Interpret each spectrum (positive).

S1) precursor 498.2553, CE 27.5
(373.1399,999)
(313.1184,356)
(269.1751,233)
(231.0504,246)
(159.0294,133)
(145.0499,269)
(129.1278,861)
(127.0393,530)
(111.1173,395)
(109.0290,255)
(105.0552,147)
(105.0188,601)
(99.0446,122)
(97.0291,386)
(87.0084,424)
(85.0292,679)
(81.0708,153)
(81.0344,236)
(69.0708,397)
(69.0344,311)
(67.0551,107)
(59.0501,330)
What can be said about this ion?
C21H40NO12+; most likely C21H36O12 as [M+NH4]+. No structure assigned. Estimated probability 0.98.
Peak assignments: m/z 59.0501 C3H7O+; m/z 67.0551 C5H7+; m/z 69.0344 C4H5O+; m/z 69.0708 C5H9+; m/z 81.0344 C5H5O+; m/z 81.0708 C6H9+; m/z 85.0292 C4H5O2+; m/z 87.0084 C3H3O3+; m/z 97.0291 C5H5O2+; m/z 99.0446 C5H7O2+; m/z 105.0188 C3H5O4+; m/z 105.0552 C4H9O3+; m/z 109.0290 C6H5O2+; m/z 111.1173 C8H15+; m/z 127.0393 C6H7O3+; m/z 129.1278 C8H17O+; m/z 145.0499 C6H9O4+; m/z 159.0294 C6H7O5+; m/z 231.0504 C9H11O7+; m/z 269.1751 C15H25O4+

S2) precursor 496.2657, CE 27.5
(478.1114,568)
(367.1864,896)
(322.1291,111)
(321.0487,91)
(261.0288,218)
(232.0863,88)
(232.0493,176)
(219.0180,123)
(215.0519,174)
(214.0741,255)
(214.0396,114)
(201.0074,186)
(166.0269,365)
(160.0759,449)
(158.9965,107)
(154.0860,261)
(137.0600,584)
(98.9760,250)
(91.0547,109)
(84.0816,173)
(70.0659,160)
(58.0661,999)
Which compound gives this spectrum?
Small ions: 91.0547 C7H7+, 70.0659 C4H8N+. Possible markers: 70.0659 (proline immonium). Formula: undetermined. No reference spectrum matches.

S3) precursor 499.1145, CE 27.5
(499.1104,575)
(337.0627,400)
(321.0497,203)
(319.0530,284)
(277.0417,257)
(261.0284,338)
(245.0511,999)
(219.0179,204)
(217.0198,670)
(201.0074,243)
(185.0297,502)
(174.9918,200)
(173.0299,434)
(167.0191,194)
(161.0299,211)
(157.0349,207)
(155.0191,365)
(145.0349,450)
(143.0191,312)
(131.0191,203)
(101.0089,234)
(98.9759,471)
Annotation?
Precursor loses C6H10O5 to 337.0627. Tentative formulas, best first: C22H24N2NaO8S+ (score 0.15, explains 94%). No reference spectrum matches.

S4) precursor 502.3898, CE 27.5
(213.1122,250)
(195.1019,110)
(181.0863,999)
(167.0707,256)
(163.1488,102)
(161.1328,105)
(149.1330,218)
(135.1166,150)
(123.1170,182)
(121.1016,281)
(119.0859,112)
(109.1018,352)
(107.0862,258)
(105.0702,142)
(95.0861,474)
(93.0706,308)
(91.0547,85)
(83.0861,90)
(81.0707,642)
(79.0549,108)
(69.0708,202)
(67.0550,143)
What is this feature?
C31H52NO4+; most likely C31H48O4 as [M+NH4]+. No structure assigned. Estimated probability 0.86.
Peak assignments: m/z 67.0550 C5H7+; m/z 69.0708 C5H9+; m/z 79.0549 C6H7+; m/z 81.0707 C6H9+; m/z 83.0861 C6H11+; m/z 91.0547 C7H7+; m/z 93.0706 C7H9+; m/z 95.0861 C7H11+; m/z 105.0702 C8H9+; m/z 107.0862 C8H11+; m/z 109.1018 C8H13+; m/z 119.0859 C9H11+; m/z 121.1016 C9H13+; m/z 123.1170 C9H15+; m/z 135.1166 C10H15+; m/z 149.1330 C11H17+; m/z 161.1328 C12H17+; m/z 163.1488 C12H19+; m/z 167.0707 C9H11O3+; m/z 181.0863 C10H13O3+; m/z 195.1019 C11H15O3+; m/z 213.1122 C11H17O4+
Ranked candidates for C31H48O4 [M+NH4]+: COc1cc(CCCO)cc(OC)c1OCC=C(C)CCC=C(C)CCC=C(C)CCC=C(C)C (in silico) (0.13); COc1c(C)c(CC=C(C)CCC=C(C)CCC=C(C)CCC=C(C)C)c(OC)c(OC)c1OC (0.06); COCOc1cc(C)c(OCOC)c(CC=C(C)CCC=C(C)CCC=C(C)CCC=C(C)C)c1 (0.04); something else (0.77)

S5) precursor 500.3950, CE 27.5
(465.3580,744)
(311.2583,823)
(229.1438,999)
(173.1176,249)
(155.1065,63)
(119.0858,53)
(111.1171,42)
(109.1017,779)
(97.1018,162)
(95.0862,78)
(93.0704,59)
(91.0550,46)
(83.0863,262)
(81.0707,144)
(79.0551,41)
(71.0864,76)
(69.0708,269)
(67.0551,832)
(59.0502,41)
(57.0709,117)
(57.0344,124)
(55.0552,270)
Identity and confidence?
C28H54NO6+; most likely C28H50O6 as [M+NH4]+. No structure assigned. Likely class: Glycerolipids. Estimated probability 0.97.
Peak assignments: m/z 55.0552 C4H7+; m/z 57.0344 C3H5O+; m/z 57.0709 C4H9+; m/z 59.0502 C3H7O+; m/z 67.0551 C5H7+; m/z 69.0708 C5H9+; m/z 71.0864 C5H11+; m/z 79.0551 C6H7+; m/z 81.0707 C6H9+; m/z 83.0863 C6H11+; m/z 91.0550 C7H7+; m/z 93.0704 C7H9+; m/z 95.0862 C7H11+; m/z 97.1018 C7H13+; m/z 109.1017 C8H13+; m/z 111.1171 C8H15+; m/z 119.0858 C9H11+; m/z 155.1065 C9H15O2+; m/z 173.1176 C9H17O3+; m/z 229.1438 C12H21O4+; m/z 311.2583 C19H35O3+; m/z 465.3580 C28H49O5+ (H2O + NH3 lost)

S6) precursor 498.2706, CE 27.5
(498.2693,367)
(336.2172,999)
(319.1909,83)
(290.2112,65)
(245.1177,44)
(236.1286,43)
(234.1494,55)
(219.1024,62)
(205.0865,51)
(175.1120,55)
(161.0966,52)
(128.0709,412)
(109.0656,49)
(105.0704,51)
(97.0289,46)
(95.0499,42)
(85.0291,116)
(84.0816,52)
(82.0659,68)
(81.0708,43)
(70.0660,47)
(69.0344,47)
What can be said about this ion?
Ion formula probably C25H40NO9+. Estimated probability 0.78.
Peak assignments: m/z 69.0344 C4H5O+; m/z 70.0660 C4H8N+; m/z 81.0708 C6H9+; m/z 82.0659 C5H8N+; m/z 84.0816 C5H10N+; m/z 85.0291 C4H5O2+; m/z 95.0499 C6H7O+; m/z 97.0289 C5H5O2+; m/z 105.0704 C8H9+; m/z 109.0656 C7H9O+; m/z 128.0709 C6H10NO2+; m/z 161.0966 C11H13O+; m/z 175.1120 C12H15O+; m/z 205.0865 C12H13O3+; m/z 219.1024 C13H15O3+; m/z 234.1494 C14H20NO2+; m/z 236.1286 C13H18NO3+; m/z 245.1177 C15H17O3+; m/z 290.2112 C18H28NO2+; m/z 319.1909 C19H27O4+; m/z 336.2172 C19H30NO4+; m/z 498.2693 C25H40NO9+ precursor

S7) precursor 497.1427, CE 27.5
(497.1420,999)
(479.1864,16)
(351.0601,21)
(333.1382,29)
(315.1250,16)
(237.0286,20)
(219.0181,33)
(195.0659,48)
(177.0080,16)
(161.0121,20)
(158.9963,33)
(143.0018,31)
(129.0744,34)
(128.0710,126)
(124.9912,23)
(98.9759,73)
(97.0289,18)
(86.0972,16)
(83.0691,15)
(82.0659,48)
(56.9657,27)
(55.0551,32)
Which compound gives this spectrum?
Small ions: 128.0710 C6H10NO2+, 97.0289 C5H5O2+, 86.0972 C5H12N+, 82.0659 C5H8N+. Formula: undetermined. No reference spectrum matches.

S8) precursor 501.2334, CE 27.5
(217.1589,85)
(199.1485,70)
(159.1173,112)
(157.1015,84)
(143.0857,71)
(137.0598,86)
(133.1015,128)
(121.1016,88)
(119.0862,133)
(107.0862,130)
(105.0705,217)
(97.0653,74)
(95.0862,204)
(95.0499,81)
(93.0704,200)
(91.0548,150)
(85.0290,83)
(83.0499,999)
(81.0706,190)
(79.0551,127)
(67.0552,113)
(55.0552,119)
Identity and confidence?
Ion formula probably C24H37O11+. Estimated probability 0.82.
Peak assignments: m/z 55.0552 C4H7+; m/z 67.0552 C5H7+; m/z 79.0551 C6H7+; m/z 81.0706 C6H9+; m/z 83.0499 C5H7O+; m/z 85.0290 C4H5O2+; m/z 91.0548 C7H7+; m/z 93.0704 C7H9+; m/z 95.0499 C6H7O+; m/z 95.0862 C7H11+; m/z 97.0653 C6H9O+; m/z 105.0705 C8H9+; m/z 107.0862 C8H11+; m/z 119.0862 C9H11+; m/z 121.1016 C9H13+; m/z 133.1015 C10H13+; m/z 137.0598 C8H9O2+; m/z 143.0857 C11H11+; m/z 157.1015 C12H13+; m/z 159.1173 C12H15+; m/z 199.1485 C15H19+; m/z 217.1589 C15H21O+

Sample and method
Study organism: Zanthoxylum armatum
MS platform: Q Exactive
Study: Reference metabolome of Zanthoxylum armatum, several tissues, redundant spectra removed
